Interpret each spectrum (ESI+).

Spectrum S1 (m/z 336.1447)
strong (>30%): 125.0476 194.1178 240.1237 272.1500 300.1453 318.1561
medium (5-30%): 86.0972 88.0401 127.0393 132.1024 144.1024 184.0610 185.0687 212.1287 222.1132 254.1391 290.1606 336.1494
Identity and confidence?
Ion formula probably C17H22NO6+. Observed at 6.3 min.

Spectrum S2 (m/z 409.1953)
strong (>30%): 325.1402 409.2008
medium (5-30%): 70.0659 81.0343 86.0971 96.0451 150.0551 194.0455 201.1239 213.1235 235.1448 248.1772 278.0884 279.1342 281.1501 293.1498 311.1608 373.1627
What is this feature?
By mass alone: 150.0551 C8H8NO2+, 96.0451 C5H6NO+, 86.0971 C5H12N+, 81.0343 C5H5O+, 70.0659 C4H8N+. No confident formula. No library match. Observed at 6.3 min.

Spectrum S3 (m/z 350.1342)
strong (>30%): 70.0660 [C4H8N+] 84.0452 [C4H6NO+] 86.0972 [C5H12N+] 110.0719 [C5H8N3+] 116.0712 [C5H10NO2+] 136.0763 [C8H10NO+] 219.0774 [C11H11N2O3+] 247.1086 [C13H15N2O3+] 332.1110
medium (5-30%): 72.0815 [C4H10N+] 81.0342 [C5H5O+] 84.0815 [C5H10N+] 96.0450 [C5H6NO+] 110.0608 [C6H8NO+] 130.0866 [C6H12NO2+] 162.0916 [C10H12NO+] 175.0398 [C10H7O3+] 221.0666
What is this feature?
Ion formula probably C16H20N3O6+. Observed at 6.4 min.

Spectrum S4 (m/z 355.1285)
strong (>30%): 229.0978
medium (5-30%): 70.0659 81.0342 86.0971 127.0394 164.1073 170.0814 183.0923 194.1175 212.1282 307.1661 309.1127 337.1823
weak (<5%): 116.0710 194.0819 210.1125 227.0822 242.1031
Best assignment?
Tentative formulas, best first: C19H19N2O5+ 0.57. Top candidate: [M+H]+ of C19H18N2O5. Assuming C19H19N2O5+: fragment formulas: 229.0978 C13H13N2O2+, 227.0822 C13H11N2O2+, 194.0819 C10H12NO3+, 183.0923 C12H11N2+, 170.0814 C8H12NO3+, 164.1073 C10H14NO+, 127.0394 C6H7O3+, 116.0710 C5H10NO2+, 86.0971 C5H12N+, 81.0342 C5H5O+, 70.0659 C4H8N+. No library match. Observed at 6.3 min.

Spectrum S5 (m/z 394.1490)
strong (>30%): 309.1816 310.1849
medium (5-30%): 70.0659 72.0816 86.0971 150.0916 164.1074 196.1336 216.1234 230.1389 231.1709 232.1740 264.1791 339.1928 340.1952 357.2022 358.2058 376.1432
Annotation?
By mass alone: 164.1074 C10H14NO+, 150.0916 C9H12NO+, 86.0971 C5H12N+, 72.0816 C4H10N+, 70.0659 C4H8N+. No confident formula. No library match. Observed at 6.3 min.

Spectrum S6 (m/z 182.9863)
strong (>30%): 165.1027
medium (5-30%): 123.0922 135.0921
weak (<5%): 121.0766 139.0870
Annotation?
No confident formula. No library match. Observed at 6.3 min.

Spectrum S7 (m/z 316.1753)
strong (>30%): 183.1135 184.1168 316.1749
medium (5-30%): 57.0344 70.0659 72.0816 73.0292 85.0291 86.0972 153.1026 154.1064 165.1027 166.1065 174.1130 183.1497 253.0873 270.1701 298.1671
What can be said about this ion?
Ion formula probably C15H26NO6+. Observed at 6.4 min.

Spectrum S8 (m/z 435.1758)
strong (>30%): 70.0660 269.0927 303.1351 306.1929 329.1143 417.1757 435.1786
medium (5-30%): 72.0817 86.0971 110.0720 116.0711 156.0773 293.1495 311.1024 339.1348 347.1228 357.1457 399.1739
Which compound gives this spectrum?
Losses from the precursor: C5H8O4 to 303.1351. By mass alone: 156.0773 C6H10N3O2+, 116.0711 C5H10NO2+, 110.0720 C5H8N3+, 86.0971 C5H12N+. No confident formula. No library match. Observed at 6.4 min.

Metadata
Source given for the study: cereal vinegar sediment (food)
Acquired on: Q Exactive HF-X
This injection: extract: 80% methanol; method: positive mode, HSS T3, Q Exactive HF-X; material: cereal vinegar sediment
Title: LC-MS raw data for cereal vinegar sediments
Keywords: cereal vinegar sediment, LC-MS
